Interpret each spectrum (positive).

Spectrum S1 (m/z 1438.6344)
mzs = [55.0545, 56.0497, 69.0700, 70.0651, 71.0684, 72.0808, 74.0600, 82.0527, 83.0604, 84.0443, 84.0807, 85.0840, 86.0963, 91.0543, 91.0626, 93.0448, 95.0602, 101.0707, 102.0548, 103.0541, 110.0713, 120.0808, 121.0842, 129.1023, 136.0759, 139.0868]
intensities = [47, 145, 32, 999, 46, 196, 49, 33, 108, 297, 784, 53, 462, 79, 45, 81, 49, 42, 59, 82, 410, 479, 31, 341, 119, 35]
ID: Fragments with one fitting formula: 136.0759 C8H10NO+, 129.1023 C6H13N2O+, 120.0808 C8H10N+, 110.0713 C5H8N3+, 103.0541 C8H7+, 102.0548 C4H8NO2+, 93.0448 C5H5N2+, 91.0543 C7H7+, 86.0963 C5H12N+, 84.0807 C5H10N+, 84.0443 C4H6NO+, 83.0604 C4H7N2+, 72.0808 C4H10N+, 70.0651 C4H8N+, 56.0497 C3H6N+. tR 4.8 min.

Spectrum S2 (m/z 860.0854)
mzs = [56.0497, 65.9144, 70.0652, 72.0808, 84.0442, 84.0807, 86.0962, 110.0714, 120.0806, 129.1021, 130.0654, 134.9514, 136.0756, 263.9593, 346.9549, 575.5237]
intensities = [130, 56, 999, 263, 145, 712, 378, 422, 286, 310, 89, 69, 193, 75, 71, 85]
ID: Fragments with one fitting formula: 136.0756 C8H10NO+, 130.0654 C9H8N+, 129.1021 C6H13N2O+, 120.0806 C8H10N+, 110.0714 C5H8N3+, 86.0962 C5H12N+, 84.0807 C5H10N+, 84.0442 C4H6NO+, 72.0808 C4H10N+, 70.0652 C4H8N+, 56.0497 C3H6N+. tR 4.8 min.

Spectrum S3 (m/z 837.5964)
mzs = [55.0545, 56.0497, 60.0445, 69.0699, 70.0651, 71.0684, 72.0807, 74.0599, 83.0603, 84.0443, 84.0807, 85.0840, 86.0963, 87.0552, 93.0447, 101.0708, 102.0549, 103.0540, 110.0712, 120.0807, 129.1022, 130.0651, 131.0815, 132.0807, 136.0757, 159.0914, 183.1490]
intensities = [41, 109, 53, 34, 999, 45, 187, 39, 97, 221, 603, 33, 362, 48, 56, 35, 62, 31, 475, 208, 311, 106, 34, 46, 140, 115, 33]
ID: Fragments with one fitting formula: 159.0914 C10H11N2+, 136.0757 C8H10NO+, 130.0651 C9H8N+, 129.1022 C6H13N2O+, 120.0807 C8H10N+, 110.0712 C5H8N3+, 102.0549 C4H8NO2+, 93.0447 C5H5N2+, 86.0963 C5H12N+, 84.0807 C5H10N+, 84.0443 C4H6NO+, 83.0603 C4H7N2+, 72.0807 C4H10N+, 70.0651 C4H8N+, 60.0445 C2H6NO+, 56.0497 C3H6N+. tR 4.8 min.

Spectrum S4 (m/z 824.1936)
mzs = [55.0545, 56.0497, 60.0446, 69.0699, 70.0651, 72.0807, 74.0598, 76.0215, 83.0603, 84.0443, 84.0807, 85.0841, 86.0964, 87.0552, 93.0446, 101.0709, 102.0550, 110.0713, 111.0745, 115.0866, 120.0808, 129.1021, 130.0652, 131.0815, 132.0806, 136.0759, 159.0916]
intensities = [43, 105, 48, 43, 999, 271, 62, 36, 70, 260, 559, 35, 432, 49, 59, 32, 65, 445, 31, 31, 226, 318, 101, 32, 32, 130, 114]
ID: Fragments with one fitting formula: 159.0916 C10H11N2+, 136.0759 C8H10NO+, 130.0652 C9H8N+, 129.1021 C6H13N2O+, 120.0808 C8H10N+, 110.0713 C5H8N3+, 102.0550 C4H8NO2+, 93.0446 C5H5N2+, 86.0964 C5H12N+, 84.0807 C5H10N+, 84.0443 C4H6NO+, 83.0603 C4H7N2+, 74.0598 C3H8NO+, 72.0807 C4H10N+, 70.0651 C4H8N+, 56.0497 C3H6N+. tR 4.9 min.

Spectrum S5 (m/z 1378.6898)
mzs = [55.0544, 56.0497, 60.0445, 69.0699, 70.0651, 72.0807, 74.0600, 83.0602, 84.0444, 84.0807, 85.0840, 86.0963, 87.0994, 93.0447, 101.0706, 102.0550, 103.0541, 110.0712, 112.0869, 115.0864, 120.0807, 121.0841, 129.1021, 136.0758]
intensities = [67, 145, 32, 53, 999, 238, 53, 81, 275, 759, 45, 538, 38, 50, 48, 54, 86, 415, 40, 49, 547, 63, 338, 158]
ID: Fragments with one fitting formula: 136.0758 C8H10NO+, 129.1021 C6H13N2O+, 120.0807 C8H10N+, 110.0712 C5H8N3+, 103.0541 C8H7+, 102.0550 C4H8NO2+, 93.0447 C5H5N2+, 86.0963 C5H12N+, 84.0807 C5H10N+, 84.0444 C4H6NO+, 83.0602 C4H7N2+, 74.0600 C3H8NO+, 72.0807 C4H10N+, 70.0651 C4H8N+, 69.0699 C5H9+, 56.0497 C3H6N+, 55.0544 C4H7+. tR 4.9 min.

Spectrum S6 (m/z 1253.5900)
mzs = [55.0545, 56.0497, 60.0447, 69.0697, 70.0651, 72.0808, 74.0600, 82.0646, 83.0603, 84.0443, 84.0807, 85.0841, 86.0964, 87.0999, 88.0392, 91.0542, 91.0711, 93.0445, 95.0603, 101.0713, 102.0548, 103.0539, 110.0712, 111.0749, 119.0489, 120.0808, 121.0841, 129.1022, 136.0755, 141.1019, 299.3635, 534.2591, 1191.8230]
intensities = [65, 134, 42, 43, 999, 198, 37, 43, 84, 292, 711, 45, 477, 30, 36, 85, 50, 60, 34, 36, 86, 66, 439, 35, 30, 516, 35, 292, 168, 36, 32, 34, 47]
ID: Fragments with one fitting formula: 136.0755 C8H10NO+, 129.1022 C6H13N2O+, 120.0808 C8H10N+, 110.0712 C5H8N3+, 103.0539 C8H7+, 102.0548 C4H8NO2+, 93.0445 C5H5N2+, 91.0542 C7H7+, 86.0964 C5H12N+, 84.0807 C5H10N+, 84.0443 C4H6NO+, 83.0603 C4H7N2+, 72.0808 C4H10N+, 70.0651 C4H8N+, 56.0497 C3H6N+, 55.0545 C4H7+. tR 4.9 min.

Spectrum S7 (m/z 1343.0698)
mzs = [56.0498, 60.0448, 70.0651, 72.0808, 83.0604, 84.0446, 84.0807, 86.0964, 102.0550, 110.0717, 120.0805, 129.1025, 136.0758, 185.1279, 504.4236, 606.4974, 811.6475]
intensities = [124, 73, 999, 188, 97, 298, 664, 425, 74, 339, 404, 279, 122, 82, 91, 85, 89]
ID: Fragments with one fitting formula: 136.0758 C8H10NO+, 129.1025 C6H13N2O+, 120.0805 C8H10N+, 102.0550 C4H8NO2+, 86.0964 C5H12N+, 84.0807 C5H10N+, 84.0446 C4H6NO+, 83.0604 C4H7N2+, 72.0808 C4H10N+, 70.0651 C4H8N+, 60.0448 C2H6NO+, 56.0498 C3H6N+. tR 4.9 min.

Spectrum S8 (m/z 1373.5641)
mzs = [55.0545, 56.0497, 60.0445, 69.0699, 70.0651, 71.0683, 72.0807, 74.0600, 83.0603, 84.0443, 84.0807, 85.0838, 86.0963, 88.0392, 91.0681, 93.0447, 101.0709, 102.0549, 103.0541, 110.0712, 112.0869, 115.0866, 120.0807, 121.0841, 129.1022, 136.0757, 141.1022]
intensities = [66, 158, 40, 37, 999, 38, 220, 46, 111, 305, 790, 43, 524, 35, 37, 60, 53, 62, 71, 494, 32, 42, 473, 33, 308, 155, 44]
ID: Tentative composition C70H82N10NaO18+. Another ion of the same compound would help confirm this. tR 4.9 min.
Peaks: m/z 55.0545 C4H7+; m/z 56.0497 C3H6N+; m/z 60.0445 C2H6NO+; m/z 70.0651 C4H8N+; m/z 72.0807 C4H10N+; m/z 74.0600 C3H8NO+; m/z 83.0603 C4H7N2+; m/z 84.0443 C4H6NO+; m/z 84.0807 C5H10N+; m/z 86.0963 C5H12N+; m/z 93.0447 C5H5N2+; m/z 101.0709 C4H9N2O+; m/z 102.0549 C4H8NO2+; m/z 103.0541 C8H7+; m/z 110.0712 C5H8N3+; m/z 115.0866 C5H11N2O+; m/z 120.0807 C8H10N+; m/z 129.1022 C6H13N2O+; m/z 136.0757 C8H10NO+; m/z 141.1022 C7H13N2O+

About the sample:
Source: Mus musculus
Acquired on: Q Exactive
Sample metadata: extract: 70% methanol; material: liver
Study: BAAT knockout mouse metabolome
Keywords: Mouse, bile acid, BAAT
